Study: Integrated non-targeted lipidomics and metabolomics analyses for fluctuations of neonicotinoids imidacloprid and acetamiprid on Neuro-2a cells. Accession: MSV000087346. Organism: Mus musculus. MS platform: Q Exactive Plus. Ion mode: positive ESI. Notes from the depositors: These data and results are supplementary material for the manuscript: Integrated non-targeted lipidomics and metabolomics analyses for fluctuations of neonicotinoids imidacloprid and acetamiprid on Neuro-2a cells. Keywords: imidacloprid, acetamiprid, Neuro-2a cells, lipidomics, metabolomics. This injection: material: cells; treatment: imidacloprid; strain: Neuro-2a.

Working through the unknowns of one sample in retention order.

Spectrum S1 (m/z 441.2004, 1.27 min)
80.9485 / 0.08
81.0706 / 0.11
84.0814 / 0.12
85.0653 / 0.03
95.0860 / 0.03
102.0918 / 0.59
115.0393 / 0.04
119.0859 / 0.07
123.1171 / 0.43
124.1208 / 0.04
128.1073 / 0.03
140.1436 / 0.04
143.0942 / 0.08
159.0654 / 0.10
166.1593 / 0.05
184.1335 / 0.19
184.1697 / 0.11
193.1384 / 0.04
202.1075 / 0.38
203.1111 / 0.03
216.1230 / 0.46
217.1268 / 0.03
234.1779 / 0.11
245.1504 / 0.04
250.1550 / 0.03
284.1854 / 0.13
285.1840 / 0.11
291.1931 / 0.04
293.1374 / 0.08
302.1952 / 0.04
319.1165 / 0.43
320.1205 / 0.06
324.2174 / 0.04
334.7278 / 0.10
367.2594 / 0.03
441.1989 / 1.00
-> Low-mass fragments fit 166.1593 C11H20N+, 140.1436 C9H18N+, 119.0859 C9H11+, 115.0393 C5H7O3+, 102.0918 C5H12NO+, 95.0860 C7H11+, 85.0653 C5H9O+, 84.0814 C5H10N+, 81.0706 C6H9+. Often a marker: 84.0814 (lysine or pipecolate immonium); isomers are possible. Formula: undetermined. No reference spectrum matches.

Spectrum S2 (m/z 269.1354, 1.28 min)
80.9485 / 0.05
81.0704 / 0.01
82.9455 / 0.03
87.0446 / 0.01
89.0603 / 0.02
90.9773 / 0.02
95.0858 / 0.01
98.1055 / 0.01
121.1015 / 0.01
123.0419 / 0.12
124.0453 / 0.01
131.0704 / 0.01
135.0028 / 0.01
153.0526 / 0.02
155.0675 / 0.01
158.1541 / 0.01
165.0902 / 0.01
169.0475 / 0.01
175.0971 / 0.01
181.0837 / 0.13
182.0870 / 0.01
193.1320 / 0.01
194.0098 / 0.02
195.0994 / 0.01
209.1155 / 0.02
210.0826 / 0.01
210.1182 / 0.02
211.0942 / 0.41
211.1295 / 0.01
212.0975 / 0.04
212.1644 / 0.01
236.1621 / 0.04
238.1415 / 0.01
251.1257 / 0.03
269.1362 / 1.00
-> Low-mass fragments fit 89.0603 C4H9O2+. Formula: undetermined. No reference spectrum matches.

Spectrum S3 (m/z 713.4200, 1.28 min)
81.0705 / 0.04 (C6H9+)
84.0814 / 0.14 (C5H10N+)
102.0917 / 0.03
110.0968 / 0.01
115.0392 / 0.04
123.1171 / 0.24
124.1203 / 0.02
133.0499 / 0.01
159.0654 / 0.09 (C7H11O4+)
166.1592 / 0.09 (C11H20N+)
167.1624 / 0.01
176.0920 / 0.02
202.1076 / 0.05 (C9H16NO4+)
216.1231 / 1.00 (C10H18NO4+)
217.1266 / 0.07
242.1387 / 0.06 (C12H20NO4+)
245.1496 / 0.01
285.1812 / 0.08 (C14H25N2O4+)
298.2014 / 0.24 (C16H28NO4+)
299.2049 / 0.03
324.2162 / 0.02
367.2599 / 0.01
499.3023 / 0.06 (C25H43N2O8+)
713.4242 / 0.01 (C36H61N2O12+ (precursor))
-> Best ion formula, uncertain: C36H61N2O12+. (p = 0.67)

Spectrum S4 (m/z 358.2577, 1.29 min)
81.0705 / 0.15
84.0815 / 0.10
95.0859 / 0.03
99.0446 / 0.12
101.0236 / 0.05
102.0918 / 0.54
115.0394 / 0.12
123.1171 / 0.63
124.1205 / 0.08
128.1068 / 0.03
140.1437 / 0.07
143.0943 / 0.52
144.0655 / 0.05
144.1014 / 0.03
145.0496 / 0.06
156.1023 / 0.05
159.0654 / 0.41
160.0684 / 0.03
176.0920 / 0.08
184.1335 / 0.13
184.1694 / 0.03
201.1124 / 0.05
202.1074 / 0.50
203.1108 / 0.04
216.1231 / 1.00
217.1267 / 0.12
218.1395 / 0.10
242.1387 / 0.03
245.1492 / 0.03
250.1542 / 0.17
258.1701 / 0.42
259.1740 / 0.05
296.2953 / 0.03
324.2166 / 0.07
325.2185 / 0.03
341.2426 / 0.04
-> Ranked ion formulas (unconfirmed): C19H36NO5+ 0.53. If C19H36NO5+: peaks explained: 324.2166 C18H30NO4+, 258.1701 C13H24NO4+, 218.1395 C10H20NO4+, 216.1231 C10H18NO4+, 202.1074 C9H16NO4+, 201.1124 C10H17O4+, 184.1335 C10H18NO2+, 176.0920 C7H14NO4+, 159.0654 C7H11O4+, 156.1023 C8H14NO2+, 145.0496 C6H9O4+, 144.0655 C6H10NO3+, 140.1437 C9H18N+, 115.0394 C5H7O3+, 102.0918 C5H12NO+, 101.0236 C4H5O3+, 99.0446 C5H7O2+, 84.0815 C5H10N+, 81.0705 C6H9+. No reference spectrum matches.

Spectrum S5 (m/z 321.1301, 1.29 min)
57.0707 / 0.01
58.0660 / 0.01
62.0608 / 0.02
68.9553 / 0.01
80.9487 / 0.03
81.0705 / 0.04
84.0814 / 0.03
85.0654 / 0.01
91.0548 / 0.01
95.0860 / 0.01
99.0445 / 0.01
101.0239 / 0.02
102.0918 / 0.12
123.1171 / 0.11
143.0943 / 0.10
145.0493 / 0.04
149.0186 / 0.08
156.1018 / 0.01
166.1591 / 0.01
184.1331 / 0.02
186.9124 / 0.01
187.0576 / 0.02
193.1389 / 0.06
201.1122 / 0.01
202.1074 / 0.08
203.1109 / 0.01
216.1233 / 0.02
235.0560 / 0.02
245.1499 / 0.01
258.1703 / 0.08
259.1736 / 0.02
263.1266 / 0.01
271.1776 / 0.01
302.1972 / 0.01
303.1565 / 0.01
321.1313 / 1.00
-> Low-mass fragments fit 102.0918 C5H12NO+, 101.0239 C4H5O3+, 99.0445 C5H7O2+, 95.0860 C7H11+, 91.0548 C7H7+, 85.0654 C5H9O+, 84.0814 C5H10N+, 81.0705 C6H9+, 62.0608 C2H8NO+, 58.0660 C3H8N+, 57.0707 C4H9+. Often a marker: 84.0814 (lysine or pipecolate immonium); isomers are possible. Formula: undetermined. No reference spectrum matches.

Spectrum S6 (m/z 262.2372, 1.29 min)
70.0658 / 0.01
80.9485 / 0.01
84.0815 / 0.01
88.0763 / 0.04 (C4H10NO+)
102.0918 / 0.02 (C5H12NO+)
123.1171 / 0.01
131.1181 / 0.01
132.1023 / 0.05 (C6H14NO2+)
143.0942 / 0.01
150.1126 / 0.08 (C6H16NO3+)
157.1337 / 0.06
164.9305 / 0.01
174.0197 / 0.01
200.2011 / 0.38 (C12H26NO+ (loss of C2H6O2))
201.2044 / 0.04
205.0835 / 0.02
218.2122 / 0.03 (C12H28NO2+ (loss of C2H4O))
244.2276 / 0.03 (C14H30NO2+ (loss of H2O))
262.2379 / 1.00 (C14H32NO3+ (precursor))
-> [M+H]+ of C14H31NO3; best candidate, uncertain: 2-[2-(2-hydroxyethoxy)ethyl-octylamino]ethanol, CCCCCCCCN(CCO)CCOCCO. (p = 0.55).
Chance of each structure for C14H31NO3 [M+H]+: 2-[2-(2-hydroxyethoxy)ethyl-octylamino]ethanol, CCCCCCCCN(CCO)CCOCCO, p=0.55; none of these, p=0.45

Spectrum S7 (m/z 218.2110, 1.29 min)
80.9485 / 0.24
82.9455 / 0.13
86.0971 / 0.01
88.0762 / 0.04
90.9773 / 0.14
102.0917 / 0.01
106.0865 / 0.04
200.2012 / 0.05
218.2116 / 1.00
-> Best ion formula, uncertain: C12H28NO2+. The call may need more than this one scan.

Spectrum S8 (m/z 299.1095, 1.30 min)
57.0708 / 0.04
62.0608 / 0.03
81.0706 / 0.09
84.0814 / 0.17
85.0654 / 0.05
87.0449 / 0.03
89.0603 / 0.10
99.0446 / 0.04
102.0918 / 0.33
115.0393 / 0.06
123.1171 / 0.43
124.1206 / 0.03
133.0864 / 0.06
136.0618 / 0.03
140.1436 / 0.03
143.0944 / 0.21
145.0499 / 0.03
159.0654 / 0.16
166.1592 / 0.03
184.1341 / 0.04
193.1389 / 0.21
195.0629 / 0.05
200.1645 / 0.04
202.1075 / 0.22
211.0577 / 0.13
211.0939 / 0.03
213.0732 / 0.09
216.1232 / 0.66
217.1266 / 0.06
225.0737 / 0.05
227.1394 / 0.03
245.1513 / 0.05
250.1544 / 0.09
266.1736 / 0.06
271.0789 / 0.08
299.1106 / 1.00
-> Neutral losses: C2H4 to 271.0789. Low-mass fragments fit 133.0864 C6H13O3+, 115.0393 C5H7O3+, 99.0446 C5H7O2+, 89.0603 C4H9O2+, 85.0654 C5H9O+, 84.0814 C5H10N+, 81.0706 C6H9+, 57.0708 C4H9+. Often a marker: 84.0814 (lysine or pipecolate immonium); isomers are possible. Formula: undetermined. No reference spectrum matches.

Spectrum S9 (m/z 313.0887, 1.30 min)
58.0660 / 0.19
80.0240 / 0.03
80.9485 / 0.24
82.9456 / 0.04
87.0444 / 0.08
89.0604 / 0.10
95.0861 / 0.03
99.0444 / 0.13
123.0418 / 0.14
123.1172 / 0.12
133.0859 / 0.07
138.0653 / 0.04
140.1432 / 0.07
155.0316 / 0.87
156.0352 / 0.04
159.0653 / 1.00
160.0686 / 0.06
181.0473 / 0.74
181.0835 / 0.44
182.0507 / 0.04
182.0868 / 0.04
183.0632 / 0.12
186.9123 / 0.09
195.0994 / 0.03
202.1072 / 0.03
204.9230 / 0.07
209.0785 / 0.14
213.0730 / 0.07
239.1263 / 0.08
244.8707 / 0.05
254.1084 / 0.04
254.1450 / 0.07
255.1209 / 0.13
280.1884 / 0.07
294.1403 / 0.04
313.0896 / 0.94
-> Neutral losses: C5H8O4 to 181.0473. Low-mass fragments fit 99.0444 C5H7O2+, 89.0604 C4H9O2+, 87.0444 C4H7O2+, 58.0660 C3H8N+. Formula: undetermined. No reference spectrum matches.

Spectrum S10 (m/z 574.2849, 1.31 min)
80.9485 / 0.04
81.0706 / 0.10 (C6H9+)
84.0814 / 0.10 (C5H10N+)
87.0448 / 0.01
89.0603 / 0.04 (C4H9O2+)
95.0861 / 0.02
99.0445 / 0.04 (C5H7O2+)
101.0604 / 0.01
102.0919 / 0.08 (C5H12NO+)
115.0394 / 0.08 (C5H7O3+)
123.1171 / 0.43
124.1205 / 0.02
133.0862 / 0.02
145.0496 / 0.05 (C6H9O4+)
159.0654 / 0.70 (C7H11O4+)
160.0685 / 0.03
176.0920 / 0.04 (C7H14NO4+)
202.1079 / 0.03
206.8938 / 0.02
216.1232 / 1.00 (C10H18NO4+)
217.1266 / 0.07
242.1389 / 0.05 (C12H20NO4+)
244.8718 / 0.03
298.1999 / 0.01
302.8293 / 0.02
304.8266 / 0.03
320.1348 / 0.03
360.1653 / 0.42 (C16H26NO8+)
361.1684 / 0.05
386.1829 / 0.03
-> Best ion formula, uncertain: C27H44NO12+. (p = 0.78)

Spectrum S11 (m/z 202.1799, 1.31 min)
57.0708 / 0.01
62.0609 / 0.10 (C2H8NO+)
85.0653 / 0.02 (C5H9O+)
86.0973 / 0.01
102.0918 / 0.39 (C5H12NO+)
103.0951 / 0.02
123.1170 / 0.02
129.0184 / 0.01
133.0496 / 0.01
145.0497 / 0.01
146.1176 / 0.02 (C7H16NO2+ (loss of C4H8))
157.0498 / 0.01
202.1803 / 1.00 (C11H24NO2+ (precursor))
-> Likely 4-Hydroxy-1-(2-hydroxyethyl)-2,2,6,6-tetramethylpiperidine, CC1(C)CC(O)CC(C)(C)N1CCO (C11H23NO2, [M+H]+). (p = 0.78).
Chance of each structure for C11H23NO2 [M+H]+: 4-Hydroxy-1-(2-hydroxyethyl)-2,2,6,6-tetramethylpiperidine, CC1(C)CC(O)CC(C)(C)N1CCO, p=0.78; 1-(2-hydroxyethyl)-2,2,5,6-tetramethylpiperidin-4-ol, CC1C(O)CC(C)(C)N(CCO)C1C, p=0.04; 1-(2-hydroxyethyl)-2,2,5,5-tetramethylpiperidin-4-ol, CC1(C)CN(CCO)C(C)(C)CC1O, p=0.04; none of these, p=0.14

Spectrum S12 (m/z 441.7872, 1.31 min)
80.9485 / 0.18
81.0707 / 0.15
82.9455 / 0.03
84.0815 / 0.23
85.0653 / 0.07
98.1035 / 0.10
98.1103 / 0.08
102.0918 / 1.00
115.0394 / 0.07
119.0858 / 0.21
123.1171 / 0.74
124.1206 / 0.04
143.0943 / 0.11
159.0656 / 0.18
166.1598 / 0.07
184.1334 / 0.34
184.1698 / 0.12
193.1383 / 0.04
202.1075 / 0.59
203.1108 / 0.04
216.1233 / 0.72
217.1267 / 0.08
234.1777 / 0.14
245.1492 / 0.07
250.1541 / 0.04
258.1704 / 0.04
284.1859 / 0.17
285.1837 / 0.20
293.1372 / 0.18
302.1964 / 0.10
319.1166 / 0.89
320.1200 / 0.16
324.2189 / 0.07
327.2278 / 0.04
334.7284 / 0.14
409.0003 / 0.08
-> Low-mass fragments fit 166.1598 C11H20N+, 119.0858 C9H11+, 115.0394 C5H7O3+, 102.0918 C5H12NO+, 85.0653 C5H9O+, 84.0815 C5H10N+, 81.0707 C6H9+. Often a marker: 84.0815 (lysine or pipecolate immonium); isomers are possible. Formula: undetermined. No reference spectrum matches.

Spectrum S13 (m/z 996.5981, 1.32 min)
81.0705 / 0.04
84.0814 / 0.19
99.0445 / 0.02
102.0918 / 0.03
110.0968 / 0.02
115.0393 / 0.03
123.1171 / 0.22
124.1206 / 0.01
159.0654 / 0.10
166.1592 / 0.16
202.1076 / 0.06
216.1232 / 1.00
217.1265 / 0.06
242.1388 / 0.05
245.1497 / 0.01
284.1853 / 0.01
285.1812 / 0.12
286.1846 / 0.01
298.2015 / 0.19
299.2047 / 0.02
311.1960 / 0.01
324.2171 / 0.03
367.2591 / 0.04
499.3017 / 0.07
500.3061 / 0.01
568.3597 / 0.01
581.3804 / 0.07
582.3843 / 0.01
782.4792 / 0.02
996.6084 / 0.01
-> Low-mass fragments fit 166.1592 C11H20N+, 84.0814 C5H10N+. Often a marker: 84.0814 (lysine or pipecolate immonium); isomers are possible. Formula: undetermined. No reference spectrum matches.

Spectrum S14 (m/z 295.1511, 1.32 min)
59.0499 / 0.01
81.0705 / 0.02 (C6H9+)
84.0810 / 0.01
85.0652 / 0.01
90.9772 / 0.01
102.0919 / 0.05
123.0419 / 0.14 (C5H8NaO2+)
123.1171 / 0.07
133.0650 / 0.02 (C9H9O+)
135.0806 / 0.04 (C9H11O+)
137.0575 / 0.02 (C6H10NaO2+)
143.0944 / 0.03
149.0599 / 0.02 (C9H9O2+)
151.0751 / 0.01
155.1065 / 0.01 (C9H15O2+)
165.0369 / 0.02
179.0682 / 0.02 (C8H12NaO3+)
179.1048 / 0.01 (C9H16NaO2+)
181.0837 / 0.08 (C8H14NaO3+)
184.1333 / 0.01
193.1383 / 0.02
195.0995 / 0.02 (C9H16NaO3+)
202.1077 / 0.05
216.1229 / 0.02
219.0994 / 0.02 (C11H16NaO3+ (loss of C3H8O2))
221.1153 / 0.03 (C11H18NaO3+ (loss of C3H6O2))
235.1304 / 0.09 (C12H20NaO3+ (loss of C2H4O2))
236.1360 / 0.02
236.1586 / 0.02
237.1098 / 0.34 (C11H18NaO4+ (loss of C3H6O))
237.1442 / 0.02
238.1130 / 0.04
245.1505 / 0.01
264.1565 / 0.01
277.1405 / 0.04
295.1518 / 1.00 (C14H24NaO5+ (precursor))
-> Best ion formula, uncertain: C14H24NaO5+. The call may need more than this one scan. (p = 0.60).
Chance of each structure for C14H24O5 [M+Na]+: CC(=O)OC1CC(C(C)(C)O)C(OC(C)=O)CC1C, p=0.17; CC(=O)OCC(C)C1OCC(OC(C)=O)C(C)C1C, p=0.03; CCC1(C(C)C)OC(OC(C)=O)C(OC(C)=O)C1C, p=0.03; none of these, p=0.77

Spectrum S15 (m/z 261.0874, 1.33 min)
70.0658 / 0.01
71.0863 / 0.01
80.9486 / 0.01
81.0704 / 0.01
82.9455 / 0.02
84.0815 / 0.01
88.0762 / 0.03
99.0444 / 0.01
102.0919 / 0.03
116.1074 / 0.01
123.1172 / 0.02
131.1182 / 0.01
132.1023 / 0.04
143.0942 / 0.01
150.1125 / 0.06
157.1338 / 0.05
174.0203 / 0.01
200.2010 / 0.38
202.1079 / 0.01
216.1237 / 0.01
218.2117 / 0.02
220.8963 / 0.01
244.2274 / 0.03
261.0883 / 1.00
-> Best ion formula, uncertain: C8H18N2NaO4S+.

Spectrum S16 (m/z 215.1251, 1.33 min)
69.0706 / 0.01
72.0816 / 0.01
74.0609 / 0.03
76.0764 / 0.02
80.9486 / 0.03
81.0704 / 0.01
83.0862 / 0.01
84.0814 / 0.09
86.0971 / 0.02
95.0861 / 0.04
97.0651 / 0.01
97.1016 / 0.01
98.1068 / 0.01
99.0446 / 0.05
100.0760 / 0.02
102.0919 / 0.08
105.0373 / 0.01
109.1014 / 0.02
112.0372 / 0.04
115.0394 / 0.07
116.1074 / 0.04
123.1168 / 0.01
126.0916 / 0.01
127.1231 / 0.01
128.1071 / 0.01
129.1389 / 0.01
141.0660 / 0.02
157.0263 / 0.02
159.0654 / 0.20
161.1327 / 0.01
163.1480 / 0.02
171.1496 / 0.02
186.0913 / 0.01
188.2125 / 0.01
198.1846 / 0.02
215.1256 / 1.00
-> Low-mass fragments fit 141.0660 C6H9N2O2+, 76.0764 C3H10NO+. Formula: undetermined. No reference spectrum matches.
